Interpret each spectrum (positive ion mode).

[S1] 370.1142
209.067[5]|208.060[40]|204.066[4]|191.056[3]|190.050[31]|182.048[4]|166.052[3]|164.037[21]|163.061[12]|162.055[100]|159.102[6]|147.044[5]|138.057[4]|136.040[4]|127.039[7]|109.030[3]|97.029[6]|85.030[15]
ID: C16H20NO9+; most likely C16H19NO9 as [M+H]+. No structure assigned. This scan alone may not settle the call. RT = 1.5 min.
Fragment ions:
- 97.029 C5H5O2+
- 127.039 C6H7O3+
- 147.044 C9H7O2+
- 159.102 C8H15O3+
- 162.055 C9H8NO2+
- 190.050 C10H8NO3+
- 204.066 C11H10NO3+
- 208.060 C10H10NO4+
- 209.067 C7H13O7+
Ranked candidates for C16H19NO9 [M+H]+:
- 7-hydroxy-2-oxindole-3-acetic acid beta-glucoside, O=C(O)CC1C(=O)Nc2c(OC3OC(CO)C(O)C(O)C3O)cccc21: 0.12
- not listed: 0.88

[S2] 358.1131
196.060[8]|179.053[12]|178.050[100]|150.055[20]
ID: Likely HMBOA + O-Hex, COc1ccc2c(c1)OC(OC1OC(CO)C(O)C(O)C1O)C(=O)N2 or a close isomer (C15H19NO9, [M+H]+). RT = 1.4 min.
Fragment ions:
- 150.055 C8H8NO2+
- 178.050 C9H8NO3+
- 196.060 C9H10NO4+
Ranked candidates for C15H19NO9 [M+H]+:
- HMBOA + O-Hex, COc1ccc2c(c1)OC(OC1OC(CO)C(O)C(O)C1O)C(=O)N2: 0.75
- COc1ccc2c(c1)OC(C1OC(CO)C(O)C(O)C1O)C(=O)N2O: 0.03
- not listed: 0.22

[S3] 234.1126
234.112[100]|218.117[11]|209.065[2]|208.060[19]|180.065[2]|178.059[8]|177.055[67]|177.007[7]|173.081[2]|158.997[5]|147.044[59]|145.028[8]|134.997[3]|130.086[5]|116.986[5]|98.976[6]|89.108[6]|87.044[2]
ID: Ion formula probably C13H16NO3+. This scan alone may not settle the call. RT = 1.4 min.
Fragment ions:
- 130.086 C6H12NO2+
- 145.028 C9H5O2+ (loss of C4H11NO)
- 147.044 C9H7O2+ (loss of C4H9NO)
- 177.055 C10H9O3+ (loss of C3H7N)
- 234.112 precursor

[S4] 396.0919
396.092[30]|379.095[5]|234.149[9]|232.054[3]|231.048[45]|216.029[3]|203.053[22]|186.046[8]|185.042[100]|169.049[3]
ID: Likely DIMBOA + O-Hex, COc1ccc2c(c1)OC(OC1OC(CO)C(O)C(O)C1O)C(=O)N2O or a close isomer (C15H19NO10, [M+Na]+). RT = 1.5 min.
Fragment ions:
- 185.042 C6H10NaO5+
- 203.053 C6H12NaO6+
- 231.048 C7H12NaO7+
- 396.092 precursor
Ranked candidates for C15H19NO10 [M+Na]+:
- DIMBOA + O-Hex, COc1ccc2c(c1)OC(OC1OC(CO)C(O)C(O)C1O)C(=O)N2O: 0.84
- not listed: 0.16

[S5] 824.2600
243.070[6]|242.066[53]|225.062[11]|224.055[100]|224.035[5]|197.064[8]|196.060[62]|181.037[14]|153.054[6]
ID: Ion formula probably C32H46N3O22+. Another ion of the same compound would help confirm this. RT = 1.4 min.
Fragment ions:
- 153.054 C8H9O3+
- 181.037 C8H7NO4+•
- 196.060 C9H10NO4+
- 224.055 C10H10NO5+
- 242.066 C10H12NO6+

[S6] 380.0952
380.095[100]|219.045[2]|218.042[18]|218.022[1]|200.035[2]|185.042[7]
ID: C15H19NNaO9+; most likely C15H19NO9 as [M+Na]+. No structure assigned. This scan alone may not settle the call. RT = 1.3 min.
Fragment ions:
- 185.042 C6H10NaO5+
- 200.035 C11H6NO3+
- 218.042 C9H9NNaO4+
- 380.095 precursor
Ranked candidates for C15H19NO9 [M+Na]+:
- HMBOA + O-Hex, COc1ccc2c(c1)OC(OC1OC(CO)C(O)C(O)C1O)C(=O)N2: 0.09
- cyclo-dopa 5-O-glucoside, O=C(O)C1Cc2cc(OC3OC(CO)C(O)C(O)C3O)c(O)cc2N1: 0.03
- O=C(C=Cc1ccc(O)c(O)c1)NOC1OC(CO)C(O)C(O)C1O (in silico): 0.03
- not listed: 0.85

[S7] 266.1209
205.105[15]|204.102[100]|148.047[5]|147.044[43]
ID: C14H20NO2S+; most likely C14H20NO2S as [M]+. No structure assigned. RT = 1.3 min.
Fragment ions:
- 147.044 C9H7O2+
- 204.102 C12H14NO2+ (loss of C2H6S)
Ranked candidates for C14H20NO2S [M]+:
- C[S+](C)CCCNC(=O)C=Cc1ccc(O)cc1 (in silico): 0.24
- not listed: 0.76

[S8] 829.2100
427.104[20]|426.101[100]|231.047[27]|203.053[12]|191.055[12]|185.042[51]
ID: Ion formula probably C32H42N2NaO22+. Class: Organooxygen compounds. RT = 1.5 min.
Fragment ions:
- 185.042 C6H10NaO5+
- 191.055 C7H11O6+
- 203.053 C6H12NaO6+
- 426.101 C16H21NNaO11+

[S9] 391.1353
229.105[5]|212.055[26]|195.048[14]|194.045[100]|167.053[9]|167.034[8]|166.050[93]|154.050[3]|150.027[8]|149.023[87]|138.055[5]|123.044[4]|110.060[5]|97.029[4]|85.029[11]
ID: Likely DIMBOA + O-Hex, COc1ccc2c(c1)OC(OC1OC(CO)C(O)C(O)C1O)C(=O)N2O or a close isomer (C15H19NO10, [M+NH4]+). Class: Organooxygen compounds. RT = 1.5 min.
Fragment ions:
- 85.029 C4H5O2+
- 97.029 C5H5O2+
- 110.060 C6H8NO+
- 123.044 C7H7O2+
- 138.055 C7H8NO2+
- 149.023 C8H5O3+
- 166.050 C8H8NO3+
- 167.034 C8H7O4+
- 194.045 C9H8NO4+
- 212.055 C9H10NO5+
Ranked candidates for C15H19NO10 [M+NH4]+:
- DIMBOA + O-Hex, COc1ccc2c(c1)OC(OC1OC(CO)C(O)C(O)C1O)C(=O)N2O: 0.88
- not listed: 0.12

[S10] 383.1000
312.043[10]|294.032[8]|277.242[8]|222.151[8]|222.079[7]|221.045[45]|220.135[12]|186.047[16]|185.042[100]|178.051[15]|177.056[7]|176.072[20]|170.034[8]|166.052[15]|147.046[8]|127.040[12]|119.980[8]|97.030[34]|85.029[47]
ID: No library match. Formula: undetermined. Low-mass fragments fit 127.040 C6H7O3+, 85.029 C4H5O2+. RT = 1.3 min

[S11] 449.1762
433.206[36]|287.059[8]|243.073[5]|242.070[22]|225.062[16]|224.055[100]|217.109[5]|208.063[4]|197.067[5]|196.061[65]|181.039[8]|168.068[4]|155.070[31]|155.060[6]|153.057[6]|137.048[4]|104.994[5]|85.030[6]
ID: C18H29N2O11+; most likely C18H25NO11 as [M+NH4]+. No structure assigned. RT = 1.3 min.
Fragment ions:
- 85.030 C4H5O2+
- 155.070 C8H11O3+
- 196.061 C9H10NO4+
- 224.055 C10H10NO5+
- 242.070 C13H10N2O3+•

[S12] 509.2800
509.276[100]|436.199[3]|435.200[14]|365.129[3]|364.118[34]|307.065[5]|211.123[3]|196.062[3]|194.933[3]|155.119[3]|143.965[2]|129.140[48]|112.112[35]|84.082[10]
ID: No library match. Formula: undetermined. Low-mass fragments fit 155.119 C8H15N2O+, 112.112 C7H14N+. RT = 1.3 min

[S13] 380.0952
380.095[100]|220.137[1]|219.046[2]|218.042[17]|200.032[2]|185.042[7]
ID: Likely HMBOA + O-Hex, COc1ccc2c(c1)OC(OC1OC(CO)C(O)C(O)C1O)C(=O)N2 or a close isomer (C15H19NO9, [M+Na]+). RT = 1.4 min.
Fragment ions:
- 185.042 C6H10NaO5+
- 200.032 C9H7NNaO3+
- 218.042 C9H9NNaO4+
- 380.095 precursor
Ranked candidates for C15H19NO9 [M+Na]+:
- HMBOA + O-Hex, COc1ccc2c(c1)OC(OC1OC(CO)C(O)C(O)C1O)C(=O)N2: 0.70
- cyclo-dopa 5-O-glucoside, O=C(O)C1Cc2cc(OC3OC(CO)C(O)C(O)C3O)c(O)cc2N1: 0.08
- O=C1Nc2ccc(CO)cc2OC1OC1OC(CO)C(O)C(O)C1O: 0.03
- not listed: 0.19

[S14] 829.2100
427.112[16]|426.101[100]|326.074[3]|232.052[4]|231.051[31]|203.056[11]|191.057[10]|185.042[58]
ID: Ion formula probably C32H42N2NaO22+. RT = 1.4 min.
Fragment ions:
- 185.042 C6H10NaO5+
- 203.056 C8H11O6+
- 231.051 C9H11O7+
- 426.101 C16H21NNaO11+

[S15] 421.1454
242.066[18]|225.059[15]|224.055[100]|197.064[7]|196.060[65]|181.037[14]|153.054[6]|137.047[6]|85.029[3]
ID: Likely COc1ccc2c(c1OC)OC(OC1OC(CO)C(O)C(O)C1O)C(=O)N2O or a close isomer (C16H21NO11, [M+NH4]+). Class: Organooxygen compounds. RT = 1.4 min.
Fragment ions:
- 153.054 C8H9O3+
- 181.037 C8H7NO4+•
- 196.060 C9H10NO4+
- 224.055 C10H10NO5+
- 242.066 C10H12NO6+
Ranked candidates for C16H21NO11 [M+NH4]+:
- COc1ccc2c(c1OC)OC(OC1OC(CO)C(O)C(O)C1O)C(=O)N2O: 0.72
- not listed: 0.28

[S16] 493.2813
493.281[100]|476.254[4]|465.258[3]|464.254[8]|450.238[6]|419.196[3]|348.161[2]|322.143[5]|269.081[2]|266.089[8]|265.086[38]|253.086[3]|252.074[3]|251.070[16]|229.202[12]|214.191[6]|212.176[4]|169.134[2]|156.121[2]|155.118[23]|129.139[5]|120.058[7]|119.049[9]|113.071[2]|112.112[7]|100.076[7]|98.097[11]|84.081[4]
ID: [M+H]+ of C28H36N4O4; a weak lead is O=C1C2c3cc(ccc3OC2c2ccc(O)cc2)C2CC(O)=NCCCN1CCCCNCCCN2 or something close to it. Class: 2-arylbenzofuran flavonoids. RT = 1.5 min.
Fragment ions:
- 84.081 C5H10N+
- 98.097 C6H12N+
- 100.076 C5H10NO+
- 112.112 C7H14N+
- 113.071 C5H9N2O+
- 119.049 C8H7O+
- 120.058 C8H8O+•
- 129.139 C7H17N2+
- 155.118 C8H15N2O+
- 169.134 C9H17N2O+
- 212.176 C11H22N3O+
- 214.191 C11H24N3O+
- 229.202 C11H25N4O+
- 251.070 C16H11O3+
- 253.086 C16H13O3+
- 265.086 C17H13O3+
- 269.081 C16H13O4+
- 348.161 C22H22NO3+
- 419.196 C25H27N2O4+ (loss of C3H10N2)
- 450.238 C26H32N3O4+ (loss of C2H5N)
- 464.254 C27H34N3O4+ (loss of CH3N)
- 476.254 C28H34N3O4+ (loss of NH3)
- 493.281 precursor
Ranked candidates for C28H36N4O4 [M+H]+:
- O=C1C2c3cc(ccc3OC2c2ccc(O)cc2)C2CC(O)=NCCCN1CCCCNCCCN2: 0.35
- O=C1CC2NCCCNCCCCN(CCCN1)C(=O)C=Cc1ccc(O)c(c1)Oc1ccc2cc1: 0.12
- O=C1CC2NCCCNCCCCN(CCCN1)C(=O)C1c3c(cccc32)OC1c1ccc(O)cc1: 0.11
- O=C1CC2NCCCCNCCCN(CCCN1)C(=O)C1c3cc2ccc3OC1c1ccc(O)cc1: 0.06
- not listed: 0.36

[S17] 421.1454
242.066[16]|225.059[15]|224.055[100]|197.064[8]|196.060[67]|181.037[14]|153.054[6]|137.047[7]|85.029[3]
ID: Likely COc1ccc2c(c1OC)OC(OC1OC(CO)C(O)C(O)C1O)C(=O)N2O or a close isomer (C16H21NO11, [M+NH4]+). RT = 1.5 min.
Fragment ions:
- 153.054 C8H9O3+
- 181.037 C8H7NO4+•
- 196.060 C9H10NO4+
- 224.055 C10H10NO5+
- 242.066 C10H12NO6+
Ranked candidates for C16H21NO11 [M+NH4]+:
- COc1ccc2c(c1OC)OC(OC1OC(CO)C(O)C(O)C1O)C(=O)N2O: 0.72
- not listed: 0.28

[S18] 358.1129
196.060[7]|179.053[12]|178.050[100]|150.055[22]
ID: Likely HMBOA + O-Hex, COc1ccc2c(c1)OC(OC1OC(CO)C(O)C(O)C1O)C(=O)N2 or a close isomer (C15H19NO9, [M+H]+). RT = 1.5 min.
Fragment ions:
- 150.055 C8H8NO2+
- 178.050 C9H8NO3+
- 196.060 C9H10NO4+
Ranked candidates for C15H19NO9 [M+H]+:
- HMBOA + O-Hex, COc1ccc2c(c1)OC(OC1OC(CO)C(O)C(O)C1O)C(=O)N2: 0.75
- COc1ccc2c(c1)OC(C1OC(CO)C(O)C(O)C1O)C(=O)N2O: 0.03
- not listed: 0.22

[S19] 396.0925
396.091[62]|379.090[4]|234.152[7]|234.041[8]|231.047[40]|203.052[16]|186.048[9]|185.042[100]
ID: Likely DIMBOA + O-Hex, COc1ccc2c(c1)OC(OC1OC(CO)C(O)C(O)C1O)C(=O)N2O or a close isomer (C15H19NO10, [M+Na]+). RT = 1.4 min.
Fragment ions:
- 185.042 C6H10NaO5+
- 203.052 C6H12NaO6+
- 231.047 C7H12NaO7+
- 234.041 C11H8NO5+
- 396.091 precursor
Ranked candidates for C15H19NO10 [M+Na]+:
- DIMBOA + O-Hex, COc1ccc2c(c1)OC(OC1OC(CO)C(O)C(O)C1O)C(=O)N2O: 0.83
- not listed: 0.17

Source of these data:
Organism or sample type: Zea mays
Instrument: Q-Exactive
Study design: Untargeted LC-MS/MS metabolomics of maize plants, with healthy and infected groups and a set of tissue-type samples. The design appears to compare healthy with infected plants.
Method: Q-Exactive LC-MS/MS
Health: infected
Data set: 3D-Maize I
MassIVE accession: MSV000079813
